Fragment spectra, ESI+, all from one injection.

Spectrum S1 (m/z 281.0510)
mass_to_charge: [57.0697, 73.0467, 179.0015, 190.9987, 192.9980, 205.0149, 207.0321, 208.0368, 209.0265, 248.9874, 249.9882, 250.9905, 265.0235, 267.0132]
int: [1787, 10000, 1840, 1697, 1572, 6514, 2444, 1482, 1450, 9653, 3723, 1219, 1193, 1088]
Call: Likely siloxane background ion. Estimated probability 0.95. Retention time: 954 s.

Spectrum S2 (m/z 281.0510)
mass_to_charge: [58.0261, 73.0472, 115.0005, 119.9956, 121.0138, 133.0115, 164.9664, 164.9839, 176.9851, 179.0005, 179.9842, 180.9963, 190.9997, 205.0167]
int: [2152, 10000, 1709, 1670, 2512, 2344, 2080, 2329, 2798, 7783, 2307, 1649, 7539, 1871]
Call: Likely siloxane background ion. A better scan would help confirm this. Estimated probability 0.93. Retention time: 955 s.

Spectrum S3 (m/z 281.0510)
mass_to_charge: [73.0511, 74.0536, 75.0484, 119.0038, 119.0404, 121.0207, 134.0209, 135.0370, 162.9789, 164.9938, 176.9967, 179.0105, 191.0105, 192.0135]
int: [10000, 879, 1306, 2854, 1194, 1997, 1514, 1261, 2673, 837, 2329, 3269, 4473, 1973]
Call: Likely siloxane background ion. A better scan would help confirm this. Estimated probability 0.93. Retention time: 952 s.

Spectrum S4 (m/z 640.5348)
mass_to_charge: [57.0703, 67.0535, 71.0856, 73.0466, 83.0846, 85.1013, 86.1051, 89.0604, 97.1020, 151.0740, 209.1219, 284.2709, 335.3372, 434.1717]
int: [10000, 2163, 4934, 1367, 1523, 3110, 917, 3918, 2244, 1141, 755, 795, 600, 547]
annotation: ["C4H9+", "C5H7+", "C5H11+", null, "C6H11+", "C6H13+", null, null, "C7H13+", null, null, null, null, null]
Call: Ion C34H74NO9+, likely [M+NH4]+ of C34H70O9; structure open. Estimated probability 0.74. Retention time: 953 s.
Possible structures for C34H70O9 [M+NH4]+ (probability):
- CCCCCCCCCCCCCCCCCCOCCOCCOCCOCCOCCOCCOCCOCCO, p=0.46
- CCCCCCCCCCCCCCCCOCCOCCOCCOCCOCCOCCOCCOCCOCC, p=0.03
- not listed, p=0.51

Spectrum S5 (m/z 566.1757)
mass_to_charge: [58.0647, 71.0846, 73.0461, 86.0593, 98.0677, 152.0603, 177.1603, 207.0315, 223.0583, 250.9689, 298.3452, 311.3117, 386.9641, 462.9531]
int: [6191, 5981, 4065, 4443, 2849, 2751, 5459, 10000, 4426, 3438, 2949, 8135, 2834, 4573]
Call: Fragments with one fitting formula: 86.0593 C4H8NO+, 71.0846 C5H11+, 58.0647 C3H8N+. Retention time: 967 s.

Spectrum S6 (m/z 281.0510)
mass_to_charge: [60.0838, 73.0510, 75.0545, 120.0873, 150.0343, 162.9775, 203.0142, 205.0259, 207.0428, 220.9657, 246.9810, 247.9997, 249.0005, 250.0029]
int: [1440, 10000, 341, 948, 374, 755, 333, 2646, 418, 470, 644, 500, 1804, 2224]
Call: Likely siloxane background ion. A better scan would help confirm this. Estimated probability 0.93. Retention time: 952 s.

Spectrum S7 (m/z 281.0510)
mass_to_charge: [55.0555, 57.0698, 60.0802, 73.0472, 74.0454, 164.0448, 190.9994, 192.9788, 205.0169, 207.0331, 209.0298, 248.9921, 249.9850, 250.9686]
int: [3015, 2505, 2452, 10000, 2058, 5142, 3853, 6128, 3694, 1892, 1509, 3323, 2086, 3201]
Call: Likely siloxane background ion. A better scan would help confirm this. Estimated probability 0.93. Retention time: 968 s.

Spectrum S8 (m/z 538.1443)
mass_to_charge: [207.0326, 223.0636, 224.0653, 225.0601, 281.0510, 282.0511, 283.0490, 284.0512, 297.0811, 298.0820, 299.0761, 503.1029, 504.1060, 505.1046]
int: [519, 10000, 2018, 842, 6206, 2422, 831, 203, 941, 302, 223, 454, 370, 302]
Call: Likely siloxane background ion. Estimated probability 0.95. Retention time: 954 s.

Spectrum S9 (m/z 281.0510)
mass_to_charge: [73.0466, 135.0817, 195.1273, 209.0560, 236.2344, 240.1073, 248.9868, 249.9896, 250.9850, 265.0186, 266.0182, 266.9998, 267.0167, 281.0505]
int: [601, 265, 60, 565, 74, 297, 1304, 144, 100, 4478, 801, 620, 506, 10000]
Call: Likely siloxane background ion. A better scan would help confirm this. Estimated probability 0.93. Retention time: 954 s.

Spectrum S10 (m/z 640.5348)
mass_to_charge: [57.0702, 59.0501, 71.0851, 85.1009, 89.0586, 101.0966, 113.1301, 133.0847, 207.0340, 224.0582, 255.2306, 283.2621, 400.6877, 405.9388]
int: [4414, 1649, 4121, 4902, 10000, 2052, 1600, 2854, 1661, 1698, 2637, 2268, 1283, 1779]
annotation: ["C4H9+", null, "C5H11+", "C6H13+", null, "C6H13O+", null, null, null, null, "C16H31O2+", "C18H35O2+", null, null]
Call: Tentatively CCCCCCCCCCCCCCCCCCOCCOCCOCCOCCOCCOCCOCCOCCO or a related isomer (C34H70O9, [M+NH4]+). Class: Organooxygen compounds. Estimated probability 0.55. Retention time: 953 s.
Possible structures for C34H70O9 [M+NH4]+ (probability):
- CCCCCCCCCCCCCCCCCCOCCOCCOCCOCCOCCOCCOCCOCCO, p=0.55
- not listed, p=0.45

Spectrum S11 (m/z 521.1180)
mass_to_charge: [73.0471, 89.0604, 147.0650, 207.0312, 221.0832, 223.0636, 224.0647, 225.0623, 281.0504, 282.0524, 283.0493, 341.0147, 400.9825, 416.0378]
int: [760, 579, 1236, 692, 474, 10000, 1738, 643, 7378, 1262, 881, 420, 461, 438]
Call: Likely siloxane background ion. Estimated probability 0.95. Retention time: 957 s.

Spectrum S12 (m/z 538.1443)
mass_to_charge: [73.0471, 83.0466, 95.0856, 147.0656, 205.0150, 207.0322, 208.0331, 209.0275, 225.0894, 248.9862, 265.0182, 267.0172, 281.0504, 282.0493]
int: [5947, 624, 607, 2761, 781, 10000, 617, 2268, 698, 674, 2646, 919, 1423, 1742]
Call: Likely siloxane background ion. Estimated probability 0.95. Retention time: 967 s.

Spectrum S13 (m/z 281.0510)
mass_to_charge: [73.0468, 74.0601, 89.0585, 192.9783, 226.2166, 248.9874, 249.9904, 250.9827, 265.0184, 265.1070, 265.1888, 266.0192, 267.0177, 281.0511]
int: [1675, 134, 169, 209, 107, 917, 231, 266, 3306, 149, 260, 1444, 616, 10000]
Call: Likely siloxane background ion. A better scan would help confirm this. Estimated probability 0.93. Retention time: 964 s.

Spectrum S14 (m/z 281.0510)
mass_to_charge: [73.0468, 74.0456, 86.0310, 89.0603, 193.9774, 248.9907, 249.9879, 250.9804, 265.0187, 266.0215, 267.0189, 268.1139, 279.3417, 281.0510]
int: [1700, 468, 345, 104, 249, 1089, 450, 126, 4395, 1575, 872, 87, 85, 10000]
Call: Likely siloxane background ion. A better scan would help confirm this. Estimated probability 0.93. Retention time: 959 s.

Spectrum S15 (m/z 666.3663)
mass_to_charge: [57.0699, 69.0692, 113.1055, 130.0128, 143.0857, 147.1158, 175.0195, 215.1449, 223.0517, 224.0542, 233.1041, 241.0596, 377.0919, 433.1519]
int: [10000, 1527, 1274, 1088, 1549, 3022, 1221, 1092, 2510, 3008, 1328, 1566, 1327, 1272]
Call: Fragments with one fitting formula: 147.1158 C11H15+, 143.0857 C11H11+, 69.0692 C5H9+, 57.0699 C4H9+. Retention time: 958 s.

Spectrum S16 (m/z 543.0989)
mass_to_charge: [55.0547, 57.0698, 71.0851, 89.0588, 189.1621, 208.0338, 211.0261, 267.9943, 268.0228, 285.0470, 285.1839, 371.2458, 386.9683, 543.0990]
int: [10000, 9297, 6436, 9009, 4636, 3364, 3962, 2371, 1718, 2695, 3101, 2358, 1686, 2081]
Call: Fragments with one fitting formula: 89.0588 C4H9O2+, 71.0851 C5H11+, 57.0698 C4H9+, 55.0547 C4H7+. Possible markers: 89.0588 (polyethylene glycol unit). Retention time: 955 s.

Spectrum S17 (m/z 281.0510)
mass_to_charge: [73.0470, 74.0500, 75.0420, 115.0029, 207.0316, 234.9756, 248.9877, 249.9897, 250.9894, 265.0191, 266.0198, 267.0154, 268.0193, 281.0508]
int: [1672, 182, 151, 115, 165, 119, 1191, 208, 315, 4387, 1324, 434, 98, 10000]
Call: Likely siloxane background ion. A better scan would help confirm this. Estimated probability 0.93. Retention time: 962 s.

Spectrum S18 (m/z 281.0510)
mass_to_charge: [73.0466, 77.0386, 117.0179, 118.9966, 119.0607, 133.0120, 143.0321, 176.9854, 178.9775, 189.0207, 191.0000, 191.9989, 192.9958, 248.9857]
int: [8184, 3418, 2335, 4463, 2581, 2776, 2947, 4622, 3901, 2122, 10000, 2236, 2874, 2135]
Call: Likely siloxane background ion. A better scan would help confirm this. Estimated probability 0.93. Retention time: 956 s.

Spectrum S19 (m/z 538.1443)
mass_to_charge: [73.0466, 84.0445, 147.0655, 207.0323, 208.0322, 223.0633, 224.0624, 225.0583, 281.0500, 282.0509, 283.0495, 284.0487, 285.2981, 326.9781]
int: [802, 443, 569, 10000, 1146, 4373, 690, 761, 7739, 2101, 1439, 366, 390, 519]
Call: Likely siloxane background ion. Estimated probability 0.95. Retention time: 953 s.

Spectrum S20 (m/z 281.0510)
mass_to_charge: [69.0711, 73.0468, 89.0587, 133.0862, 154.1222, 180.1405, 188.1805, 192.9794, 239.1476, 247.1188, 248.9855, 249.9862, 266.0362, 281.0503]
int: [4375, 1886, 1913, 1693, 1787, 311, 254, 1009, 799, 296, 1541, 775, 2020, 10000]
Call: Likely siloxane background ion. A better scan would help confirm this. Estimated probability 0.93. Retention time: 968 s.

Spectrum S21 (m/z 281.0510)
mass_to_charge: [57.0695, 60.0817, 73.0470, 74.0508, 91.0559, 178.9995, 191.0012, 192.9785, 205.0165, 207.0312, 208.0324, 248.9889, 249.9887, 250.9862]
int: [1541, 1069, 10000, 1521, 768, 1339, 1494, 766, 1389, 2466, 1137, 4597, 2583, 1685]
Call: Likely siloxane background ion. Estimated probability 0.95. Retention time: 966 s.

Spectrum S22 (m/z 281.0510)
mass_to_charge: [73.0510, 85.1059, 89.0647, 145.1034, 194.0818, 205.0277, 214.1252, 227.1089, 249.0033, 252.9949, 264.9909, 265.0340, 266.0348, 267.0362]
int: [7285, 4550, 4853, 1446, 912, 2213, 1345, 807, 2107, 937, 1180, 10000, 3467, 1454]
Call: Likely siloxane background ion. A better scan would help confirm this. Estimated probability 0.93. Retention time: 952 s.

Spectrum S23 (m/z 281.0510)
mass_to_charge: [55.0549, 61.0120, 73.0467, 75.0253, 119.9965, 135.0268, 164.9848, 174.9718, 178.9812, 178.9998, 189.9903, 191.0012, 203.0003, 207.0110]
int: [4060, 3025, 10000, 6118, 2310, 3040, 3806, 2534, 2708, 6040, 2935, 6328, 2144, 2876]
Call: Likely siloxane background ion. A better scan would help confirm this. Estimated probability 0.93. Retention time: 954 s.

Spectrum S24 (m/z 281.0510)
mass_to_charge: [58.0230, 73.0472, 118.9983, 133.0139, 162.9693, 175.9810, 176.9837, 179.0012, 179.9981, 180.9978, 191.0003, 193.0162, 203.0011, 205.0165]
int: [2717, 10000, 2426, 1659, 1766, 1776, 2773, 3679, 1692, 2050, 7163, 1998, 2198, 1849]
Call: Likely siloxane background ion. A better scan would help confirm this. Estimated probability 0.93. Retention time: 959 s.

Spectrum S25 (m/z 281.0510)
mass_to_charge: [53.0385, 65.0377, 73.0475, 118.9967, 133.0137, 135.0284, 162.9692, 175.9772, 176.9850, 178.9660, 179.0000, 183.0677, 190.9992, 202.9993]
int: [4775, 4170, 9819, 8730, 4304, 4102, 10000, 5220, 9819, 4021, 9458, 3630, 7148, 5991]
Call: Likely siloxane background ion. A better scan would help confirm this. Estimated probability 0.93. Retention time: 966 s.

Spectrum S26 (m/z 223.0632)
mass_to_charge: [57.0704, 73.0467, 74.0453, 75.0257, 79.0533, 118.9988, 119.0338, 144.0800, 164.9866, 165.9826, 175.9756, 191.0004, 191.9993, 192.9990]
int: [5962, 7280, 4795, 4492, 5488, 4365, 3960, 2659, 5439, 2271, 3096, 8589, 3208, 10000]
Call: Tentative composition C9H19S3+. Much of the strong signal is not assigned to this ion. Retention time: 957 s.

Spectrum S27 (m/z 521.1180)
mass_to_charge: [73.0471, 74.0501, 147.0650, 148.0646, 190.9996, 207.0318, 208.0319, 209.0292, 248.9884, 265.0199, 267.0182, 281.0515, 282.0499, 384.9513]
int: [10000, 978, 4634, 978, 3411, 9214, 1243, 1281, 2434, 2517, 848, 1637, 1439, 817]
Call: Likely siloxane background ion. Estimated probability 0.95. Retention time: 967 s.

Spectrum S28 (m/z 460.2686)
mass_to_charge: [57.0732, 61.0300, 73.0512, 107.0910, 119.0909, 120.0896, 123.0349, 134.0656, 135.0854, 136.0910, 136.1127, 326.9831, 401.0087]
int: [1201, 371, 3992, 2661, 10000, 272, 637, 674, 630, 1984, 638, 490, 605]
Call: Tentative composition C26H38NO6+. A better scan would help confirm this. Retention time: 952 s.

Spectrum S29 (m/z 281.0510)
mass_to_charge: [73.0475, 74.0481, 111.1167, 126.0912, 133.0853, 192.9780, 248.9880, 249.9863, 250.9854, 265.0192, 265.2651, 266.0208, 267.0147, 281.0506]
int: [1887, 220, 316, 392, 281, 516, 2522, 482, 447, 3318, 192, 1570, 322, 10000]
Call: Likely siloxane background ion. A better scan would help confirm this. Estimated probability 0.93. Retention time: 966 s.

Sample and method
Instrument: 6545 Q-TOF LC/MS
Run type: blank
Study: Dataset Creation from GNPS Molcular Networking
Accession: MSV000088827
